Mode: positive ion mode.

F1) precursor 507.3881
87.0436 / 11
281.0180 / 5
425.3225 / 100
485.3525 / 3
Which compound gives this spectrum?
[M+H]+ of C27H54O8; a weak lead is CCCCCCCCCCCCCOCCOCCOCCOCCOCCOCCOC(C)=O or something close to it. A better scan would help confirm this. Confidence 0.56. RT = 641 s.
Possible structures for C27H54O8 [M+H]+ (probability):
  CCCCCCCCCCCCCOCCOCCOCCOCCOCCOCCOC(C)=O (56%)
  not listed (44%)
Fragment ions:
  425.3225: C25H45O5+
  87.0436: C4H7O2+

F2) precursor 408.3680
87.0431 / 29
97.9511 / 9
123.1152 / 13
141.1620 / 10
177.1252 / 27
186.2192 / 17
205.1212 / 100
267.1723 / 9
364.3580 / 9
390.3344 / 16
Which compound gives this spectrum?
The ion is C22H50NO5+. A better scan would help confirm this. RT = 653 s

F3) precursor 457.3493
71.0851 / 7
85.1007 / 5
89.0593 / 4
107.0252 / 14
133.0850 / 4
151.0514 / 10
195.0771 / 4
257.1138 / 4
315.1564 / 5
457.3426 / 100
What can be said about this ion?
Fragments with one fitting formula: 89.0593 C4H9O2+, 85.1007 C6H13+, 71.0851 C5H11+. RT = 653 s

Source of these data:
Source given for the study: environmental samples
Instrument: Q Exactive
Study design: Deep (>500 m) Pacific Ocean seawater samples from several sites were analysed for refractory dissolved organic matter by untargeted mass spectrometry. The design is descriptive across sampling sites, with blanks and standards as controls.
Setting: Eastern Tropical North Pacific, deep water (>500 m)
Material: deep seawater dissolved organic matter
Data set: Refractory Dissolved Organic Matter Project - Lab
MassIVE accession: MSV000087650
